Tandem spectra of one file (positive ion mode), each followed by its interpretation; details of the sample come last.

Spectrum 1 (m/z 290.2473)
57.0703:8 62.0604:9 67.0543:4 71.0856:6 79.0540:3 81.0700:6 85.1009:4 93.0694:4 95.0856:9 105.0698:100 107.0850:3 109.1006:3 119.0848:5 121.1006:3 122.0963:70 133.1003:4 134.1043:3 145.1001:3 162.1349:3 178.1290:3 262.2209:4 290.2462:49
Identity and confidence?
Ion C19H32NO+, likely [M+H]+ of C19H31NO; structure open. Estimated probability 0.76. tR 7.1 min.
Candidates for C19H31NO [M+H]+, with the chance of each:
N-(2-phenylethyl)undecanamide, CCCCCCCCCCC(=O)NCCc1ccccc1 (in silico) 0.16
none of these 0.84
Peak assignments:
57.0703 C4H9+
62.0604 C2H8NO+
67.0543 C5H7+
71.0856 C5H11+
81.0700 C6H9+
95.0856 C7H11+
105.0698 C8H9+
119.0848 C9H11+
122.0963 C8H12N+
133.1003 C10H13+
290.2462 precursor

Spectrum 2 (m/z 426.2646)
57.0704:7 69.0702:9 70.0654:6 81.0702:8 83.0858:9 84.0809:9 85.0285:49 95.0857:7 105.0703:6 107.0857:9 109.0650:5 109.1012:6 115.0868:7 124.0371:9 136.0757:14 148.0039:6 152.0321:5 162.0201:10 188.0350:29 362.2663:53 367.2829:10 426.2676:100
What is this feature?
Low-mass fragments fit 136.0757 C8H10NO+, 115.0868 C5H11N2O+, 109.1012 C8H13+, 109.0650 C7H9O+, 107.0857 C8H11+, 105.0703 C8H9+, 95.0857 C7H11+, 85.0285 C4H5O2+, 84.0809 C5H10N+, 83.0858 C6H11+, 81.0702 C6H9+, 70.0654 C4H8N+, 69.0702 C5H9+, 57.0704 C4H9+. Often a marker: 136.0757 (tyrosine immonium), 84.0809 (lysine or pipecolate immonium); isomers are possible. tR 6.8 min.

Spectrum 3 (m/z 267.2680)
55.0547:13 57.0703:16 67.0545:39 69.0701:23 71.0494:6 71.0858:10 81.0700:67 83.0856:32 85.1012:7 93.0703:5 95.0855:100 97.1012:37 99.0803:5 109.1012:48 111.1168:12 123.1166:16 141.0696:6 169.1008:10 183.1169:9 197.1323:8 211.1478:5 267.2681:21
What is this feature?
Ion formula C18H35O+; adduct and structure open. Likely class: Fatty Acyls. Estimated probability 1.00. tR 8.2 min.
Peak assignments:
55.0547 C4H7+
57.0703 C4H9+
67.0545 C5H7+
69.0701 C5H9+
71.0494 C4H7O+
71.0858 C5H11+
81.0700 C6H9+
83.0856 C6H11+
85.1012 C6H13+
93.0703 C7H9+
95.0855 C7H11+
97.1012 C7H13+
99.0803 C6H11O+
109.1012 C8H13+
111.1168 C8H15+
123.1166 C9H15+
267.2681 precursor

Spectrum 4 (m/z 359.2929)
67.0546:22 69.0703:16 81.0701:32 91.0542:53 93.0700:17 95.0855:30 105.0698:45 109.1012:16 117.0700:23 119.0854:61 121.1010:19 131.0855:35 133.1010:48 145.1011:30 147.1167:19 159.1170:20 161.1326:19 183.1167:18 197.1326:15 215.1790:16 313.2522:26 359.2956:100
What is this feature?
Tentatively the lipid FA 22:4;O ethyl ester (C24H40O3, [M+H-H2O]+). Estimated probability 0.65. tR 8.2 min.
Peak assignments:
67.0546 C5H7+
69.0703 C5H9+
81.0701 C6H9+
91.0542 C7H7+
93.0700 C7H9+
95.0855 C7H11+
105.0698 C8H9+
109.1012 C8H13+
117.0700 C9H9+
119.0854 C9H11+
121.1010 C9H13+
131.0855 C10H11+
133.1010 C10H13+
145.1011 C11H13+
147.1167 C11H15+
159.1170 C12H15+
161.1326 C12H17+
183.1167 C14H15+
197.1326 C15H17+
215.1790 C16H23+
313.2522 C22H33O+
359.2956 precursor

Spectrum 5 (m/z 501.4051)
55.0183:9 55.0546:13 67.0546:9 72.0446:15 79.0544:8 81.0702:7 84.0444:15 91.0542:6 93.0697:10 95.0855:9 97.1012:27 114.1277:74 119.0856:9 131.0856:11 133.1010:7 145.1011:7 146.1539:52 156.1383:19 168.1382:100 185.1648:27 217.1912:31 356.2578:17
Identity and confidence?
Tentative composition C31H53N2O3+. This ion alone may not settle the call. Estimated probability 0.51. tR 7.9 min.
Peak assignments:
55.0183 C3H3O+
55.0546 C4H7+
67.0546 C5H7+
72.0446 C3H6NO+
79.0544 C6H7+
81.0702 C6H9+
84.0444 C4H6NO+
91.0542 C7H7+
93.0697 C7H9+
95.0855 C7H11+
97.1012 C7H13+
114.1277 C7H16N+
119.0856 C9H11+
131.0856 C10H11+
133.1010 C10H13+
145.1011 C11H13+
146.1539 C8H20NO+
156.1383 C9H18NO+
168.1382 C10H18NO+
185.1648 C10H21N2O+
217.1912 C11H25N2O2+
356.2578 C23H34NO2+

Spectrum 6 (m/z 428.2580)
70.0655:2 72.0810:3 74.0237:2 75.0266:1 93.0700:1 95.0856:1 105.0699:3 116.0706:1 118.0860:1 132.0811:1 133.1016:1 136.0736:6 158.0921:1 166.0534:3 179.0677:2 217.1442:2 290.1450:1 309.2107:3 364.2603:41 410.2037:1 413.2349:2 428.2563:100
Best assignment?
Low-mass fragments fit 105.0699 C8H9+, 72.0810 C4H10N+. Formula candidates: C21H38N3O4S+, score 0.18. tR 6.5 min.

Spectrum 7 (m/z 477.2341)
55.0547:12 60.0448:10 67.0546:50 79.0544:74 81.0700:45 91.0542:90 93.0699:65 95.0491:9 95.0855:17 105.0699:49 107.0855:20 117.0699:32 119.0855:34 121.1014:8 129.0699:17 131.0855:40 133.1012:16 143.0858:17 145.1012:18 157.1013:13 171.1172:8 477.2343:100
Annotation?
Low-mass fragments fit 171.1172 C13H15+, 157.1013 C12H13+, 145.1012 C11H13+, 143.0858 C11H11+, 133.1012 C10H13+, 131.0855 C10H11+, 129.0699 C10H9+, 121.1014 C9H13+, 119.0855 C9H11+, 117.0699 C9H9+, 107.0855 C8H11+, 105.0699 C8H9+, 95.0855 C7H11+, 95.0491 C6H7O+, 93.0699 C7H9+, 91.0542 C7H7+, 81.0700 C6H9+, 79.0544 C6H7+, 67.0546 C5H7+, 60.0448 C2H6NO+, 55.0547 C4H7+. Often a marker: 91.0542 (benzyl or tropylium); isomers are possible. Formula candidates: C23H33N4O7+, score 0.13. tR 6.3 min.

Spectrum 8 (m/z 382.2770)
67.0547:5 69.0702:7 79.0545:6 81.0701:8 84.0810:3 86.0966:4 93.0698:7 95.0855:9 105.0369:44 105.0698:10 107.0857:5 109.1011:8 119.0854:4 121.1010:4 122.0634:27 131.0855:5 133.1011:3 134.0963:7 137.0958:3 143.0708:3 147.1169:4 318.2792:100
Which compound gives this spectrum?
Formula candidates: C22H40NO2S+, score 0.89. Top candidate: [M+H]+ of C22H39NO2S. Assuming C22H40NO2S+: assigned ions: 318.2792 C21H36NO+, 134.0963 C9H12N+, 131.0855 C10H11+, 122.0634 C4H12NOS+, 121.1010 C9H13+, 109.1011 C8H13+, 107.0857 C8H11+, 105.0698 C8H9+, 105.0369 C4H9OS+, 95.0855 C7H11+, 93.0698 C7H9+, 81.0701 C6H9+, 79.0545 C6H7+, 69.0702 C5H9+, 67.0547 C5H7+. tR 6.4 min.

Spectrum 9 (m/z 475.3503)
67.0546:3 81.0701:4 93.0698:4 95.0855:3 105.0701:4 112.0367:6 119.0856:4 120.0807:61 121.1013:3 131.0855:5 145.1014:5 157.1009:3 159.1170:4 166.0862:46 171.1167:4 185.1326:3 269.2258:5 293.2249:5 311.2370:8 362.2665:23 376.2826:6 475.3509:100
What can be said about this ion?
Ion C26H48N2NaO4+, likely [M+Na]+ of C26H48N2O4; structure open. Likely class: Carboxylic acids and derivatives. This ion alone may not settle the call. Estimated probability 0.90. tR 7.8 min.
Peak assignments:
67.0546 C5H7+
81.0701 C6H9+
93.0698 C7H9+
95.0855 C7H11+
105.0701 C8H9+
112.0367 C3H7NNaO2+
119.0856 C9H11+
120.0807 C8H10N+
121.1013 C9H13+
131.0855 C10H11+
145.1014 C11H13+
157.1009 C12H13+
159.1170 C12H15+
166.0862 C9H12NO2+
171.1167 C13H15+
185.1326 C14H17+
362.2665 C20H37NNaO3+
376.2826 C21H39NNaO3+
475.3509 precursor

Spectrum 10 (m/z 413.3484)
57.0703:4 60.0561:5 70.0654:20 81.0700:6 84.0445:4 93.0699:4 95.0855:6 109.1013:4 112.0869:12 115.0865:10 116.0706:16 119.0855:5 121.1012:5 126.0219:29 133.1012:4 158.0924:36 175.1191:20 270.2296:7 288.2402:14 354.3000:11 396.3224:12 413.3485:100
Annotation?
Likely C16:0 N-Acyl Arginine, CCCCCCCCCCCCCCCC(=O)NC(CCCN=C(N)N)C(=O)O or a close isomer (C22H44N4O3, [M+H]+). Likely class: Carboxylic acids and derivatives. Estimated probability 0.75. tR 6.2 min.
Candidates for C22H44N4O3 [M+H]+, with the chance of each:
C16:0 N-Acyl Arginine, CCCCCCCCCCCCCCCC(=O)NC(CCCN=C(N)N)C(=O)O 0.75
none of these 0.25
Peak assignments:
57.0703 C4H9+
70.0654 C4H8N+
81.0700 C6H9+
84.0445 C4H6NO+
93.0699 C7H9+
95.0855 C7H11+
109.1013 C8H13+
112.0869 C5H10N3+
115.0865 C5H11N2O+
116.0706 C5H10NO2+
119.0855 C9H11+
121.1012 C9H13+
133.1012 C10H13+
158.0924 C6H12N3O2+
175.1191 C6H15N4O2+
354.3000 C21H40NO3+
396.3224 C22H42N3O3+
413.3485 precursor

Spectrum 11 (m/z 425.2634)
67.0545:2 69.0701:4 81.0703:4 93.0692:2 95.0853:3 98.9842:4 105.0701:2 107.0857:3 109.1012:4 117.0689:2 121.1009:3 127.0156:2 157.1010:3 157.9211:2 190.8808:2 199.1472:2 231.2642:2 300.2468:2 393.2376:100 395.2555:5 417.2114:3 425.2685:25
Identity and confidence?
Mass differences fit CH4O to 393.2376. Formula candidates: C22H37N2O6+, score 0.08. tR 8.0 min.

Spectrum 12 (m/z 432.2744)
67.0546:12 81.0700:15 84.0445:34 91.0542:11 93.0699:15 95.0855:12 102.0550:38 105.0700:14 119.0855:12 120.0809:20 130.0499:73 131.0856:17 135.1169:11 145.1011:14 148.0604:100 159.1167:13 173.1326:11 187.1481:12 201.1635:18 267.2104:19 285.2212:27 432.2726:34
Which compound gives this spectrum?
Probably FA 20:5 amide of glutamic acid, C25H37NO5, as [M+H]+. Estimated probability 0.71. tR 6.4 min.
Peak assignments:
67.0546 C5H7+
81.0700 C6H9+
84.0445 C4H6NO+
91.0542 C7H7+
93.0699 C7H9+
95.0855 C7H11+
102.0550 C4H8NO2+
105.0700 C8H9+
119.0855 C9H11+
120.0809 C8H10N+
130.0499 C5H8NO3+
131.0856 C10H11+
135.1169 C10H15+
145.1011 C11H13+
148.0604 C5H10NO4+
159.1167 C12H15+
173.1326 C13H17+
187.1481 C14H19+
201.1635 C15H21+
267.2104 C20H27+
285.2212 C20H29O+
432.2726 precursor

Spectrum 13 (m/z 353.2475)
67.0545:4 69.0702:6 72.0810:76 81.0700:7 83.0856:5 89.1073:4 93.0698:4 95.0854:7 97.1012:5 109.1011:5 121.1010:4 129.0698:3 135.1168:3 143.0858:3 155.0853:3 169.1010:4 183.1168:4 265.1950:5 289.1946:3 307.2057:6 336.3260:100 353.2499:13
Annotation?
Ion formula C24H33O2+; adduct and structure open. This scan alone may not settle the call. Much of the strong signal is not assigned to this ion. tR 6.5 min.

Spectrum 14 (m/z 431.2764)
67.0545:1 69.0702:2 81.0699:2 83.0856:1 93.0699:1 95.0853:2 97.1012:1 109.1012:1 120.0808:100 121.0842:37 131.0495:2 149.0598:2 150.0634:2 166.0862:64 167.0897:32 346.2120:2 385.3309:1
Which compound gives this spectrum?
Low-mass fragments fit 166.0862 C9H12NO2+, 120.0808 C8H10N+. Often a marker: 120.0808 (phenylalanine immonium); isomers are possible. tR 8.3 min.

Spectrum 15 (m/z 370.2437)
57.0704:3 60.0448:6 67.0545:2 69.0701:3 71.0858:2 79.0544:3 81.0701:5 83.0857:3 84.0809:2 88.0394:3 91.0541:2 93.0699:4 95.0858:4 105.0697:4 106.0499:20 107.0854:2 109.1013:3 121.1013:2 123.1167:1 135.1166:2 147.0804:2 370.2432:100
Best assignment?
Tentative composition C16H36NO8+. This ion alone may not settle the call. Estimated probability 0.78. tR 7.3 min.
Peak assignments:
57.0704 C4H9+
60.0448 C2H6NO+
67.0545 C5H7+
69.0701 C5H9+
71.0858 C5H11+
79.0544 C6H7+
81.0701 C6H9+
83.0857 C6H11+
84.0809 C5H10N+
88.0394 C3H6NO2+
91.0541 C7H7+
93.0699 C7H9+
95.0858 C7H11+
105.0697 C8H9+
106.0499 C3H8NO3+
107.0854 C8H11+
109.1013 C8H13+
121.1013 C9H13+
123.1167 C9H15+
135.1166 C10H15+
147.0804 C10H11O+
370.2432 precursor

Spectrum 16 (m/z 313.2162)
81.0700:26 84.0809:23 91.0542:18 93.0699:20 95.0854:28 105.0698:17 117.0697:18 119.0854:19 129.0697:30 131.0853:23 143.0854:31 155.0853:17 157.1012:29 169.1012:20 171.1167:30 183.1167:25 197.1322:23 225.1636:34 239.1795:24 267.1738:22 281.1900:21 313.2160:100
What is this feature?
Mass differences fit CH4O to 281.1900, C2H6O to 267.1738. Low-mass fragments fit 171.1167 C13H15+, 169.1012 C13H13+, 157.1012 C12H13+, 155.0853 C12H11+, 143.0854 C11H11+, 131.0853 C10H11+, 129.0697 C10H9+, 119.0854 C9H11+, 117.0697 C9H9+, 105.0698 C8H9+, 95.0854 C7H11+, 93.0699 C7H9+, 91.0542 C7H7+, 84.0809 C5H10N+, 81.0700 C6H9+. Often a marker: 91.0542 (benzyl or tropylium), 84.0809 (lysine or pipecolate immonium); isomers are possible. tR 6.4 min.

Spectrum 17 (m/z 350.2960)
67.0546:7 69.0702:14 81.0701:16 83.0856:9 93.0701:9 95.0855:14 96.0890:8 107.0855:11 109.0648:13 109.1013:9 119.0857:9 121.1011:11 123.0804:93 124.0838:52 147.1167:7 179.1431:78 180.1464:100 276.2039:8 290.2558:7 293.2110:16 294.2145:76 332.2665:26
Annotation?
Low-mass fragments fit 147.1167 C11H15+, 123.0804 C8H11O+, 121.1011 C9H13+, 119.0857 C9H11+, 109.1013 C8H13+, 109.0648 C7H9O+, 107.0855 C8H11+, 95.0855 C7H11+, 93.0701 C7H9+, 83.0856 C6H11+, 81.0701 C6H9+, 69.0702 C5H9+, 67.0546 C5H7+. tR 7.0 min.

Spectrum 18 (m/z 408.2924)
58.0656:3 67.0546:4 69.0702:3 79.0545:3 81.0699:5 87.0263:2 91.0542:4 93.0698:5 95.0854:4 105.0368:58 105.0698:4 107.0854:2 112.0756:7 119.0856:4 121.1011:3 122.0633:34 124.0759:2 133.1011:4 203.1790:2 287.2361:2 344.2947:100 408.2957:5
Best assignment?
Formula candidates: C24H42NO2S+, score 0.75. Top candidate: [M+H]+ of C24H41NO2S. Assuming C24H42NO2S+: assigned ions: 344.2947 C23H38NO+, 122.0633 C4H12NOS+, 112.0756 C6H10NO+, 105.0698 C8H9+, 105.0368 C4H9OS+, 95.0854 C7H11+, 93.0698 C7H9+, 91.0542 C7H7+, 81.0699 C6H9+. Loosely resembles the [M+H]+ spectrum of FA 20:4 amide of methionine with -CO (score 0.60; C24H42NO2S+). tR 6.8 min.

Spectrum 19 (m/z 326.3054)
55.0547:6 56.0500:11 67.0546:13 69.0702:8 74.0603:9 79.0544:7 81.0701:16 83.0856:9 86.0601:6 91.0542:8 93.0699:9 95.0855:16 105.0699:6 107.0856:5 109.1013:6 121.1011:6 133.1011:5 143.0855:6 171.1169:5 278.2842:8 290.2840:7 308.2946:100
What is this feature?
Tentatively the lipid SPB 20:2;O2 (C20H39NO2, [M+H]+). Estimated probability 0.73. tR 6.2 min.
Peak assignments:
55.0547 C4H7+
56.0500 C3H6N+
67.0546 C5H7+
69.0702 C5H9+
74.0603 C3H8NO+
79.0544 C6H7+
81.0701 C6H9+
83.0856 C6H11+
86.0601 C4H8NO+
91.0542 C7H7+
93.0699 C7H9+
95.0855 C7H11+
105.0699 C8H9+
107.0856 C8H11+
109.1013 C8H13+
121.1011 C9H13+
133.1011 C10H13+
278.2842 C19H36N+
290.2840 C20H36N+
308.2946 C20H38NO+

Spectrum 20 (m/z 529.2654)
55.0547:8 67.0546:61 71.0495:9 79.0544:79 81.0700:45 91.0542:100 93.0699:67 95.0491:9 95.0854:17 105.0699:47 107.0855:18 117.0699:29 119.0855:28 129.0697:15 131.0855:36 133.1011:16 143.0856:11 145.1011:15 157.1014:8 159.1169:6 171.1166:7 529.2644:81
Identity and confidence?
Tentative composition C26H41O11+. This spectrum alone may not be enough to confirm it. Estimated probability 0.65. tR 6.3 min.
Peak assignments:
55.0547 C4H7+
67.0546 C5H7+
71.0495 C4H7O+
79.0544 C6H7+
81.0700 C6H9+
91.0542 C7H7+
93.0699 C7H9+
95.0491 C6H7O+
95.0854 C7H11+
105.0699 C8H9+
107.0855 C8H11+
117.0699 C9H9+
119.0855 C9H11+
129.0697 C10H9+
131.0855 C10H11+
133.1011 C10H13+
143.0856 C11H11+
145.1011 C11H13+
157.1014 C12H13+
159.1169 C12H15+
171.1166 C13H15+
529.2644 precursor

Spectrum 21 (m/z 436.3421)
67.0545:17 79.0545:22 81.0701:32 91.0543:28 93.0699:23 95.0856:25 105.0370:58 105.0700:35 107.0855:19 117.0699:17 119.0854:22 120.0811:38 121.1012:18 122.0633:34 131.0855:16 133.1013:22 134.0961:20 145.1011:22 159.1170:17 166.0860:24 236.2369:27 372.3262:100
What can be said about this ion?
Ion C26H46NO4+, likely [M+H]+ of C26H45NO4; structure open. Estimated probability 0.80. tR 7.3 min.
Peak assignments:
67.0545 C5H7+
79.0545 C6H7+
81.0701 C6H9+
91.0543 C7H7+
93.0699 C7H9+
95.0856 C7H11+
105.0700 C8H9+
107.0855 C8H11+
117.0699 C9H9+
119.0854 C9H11+
120.0811 C8H10N+
121.1012 C9H13+
131.0855 C10H11+
133.1013 C10H13+
134.0961 C9H12N+
145.1011 C11H13+
159.1170 C12H15+
166.0860 C9H12NO2+
236.2369 C16H30N+
372.3262 C25H42NO+

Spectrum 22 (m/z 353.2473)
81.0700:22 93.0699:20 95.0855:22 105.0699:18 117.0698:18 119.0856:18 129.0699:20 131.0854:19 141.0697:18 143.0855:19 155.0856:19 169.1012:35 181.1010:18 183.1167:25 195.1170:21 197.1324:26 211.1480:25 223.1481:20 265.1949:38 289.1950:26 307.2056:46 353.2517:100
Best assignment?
Mass differences fit C2H6O to 307.2056. Low-mass fragments fit 169.1012 C13H13+, 155.0856 C12H11+, 143.0855 C11H11+, 141.0697 C11H9+, 131.0854 C10H11+, 129.0699 C10H9+, 119.0856 C9H11+, 117.0698 C9H9+, 105.0699 C8H9+, 95.0855 C7H11+, 93.0699 C7H9+, 81.0700 C6H9+. tR 6.9 min.

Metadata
Source given for the study: environmental samples
Acquired on: Q Exactive
Preparation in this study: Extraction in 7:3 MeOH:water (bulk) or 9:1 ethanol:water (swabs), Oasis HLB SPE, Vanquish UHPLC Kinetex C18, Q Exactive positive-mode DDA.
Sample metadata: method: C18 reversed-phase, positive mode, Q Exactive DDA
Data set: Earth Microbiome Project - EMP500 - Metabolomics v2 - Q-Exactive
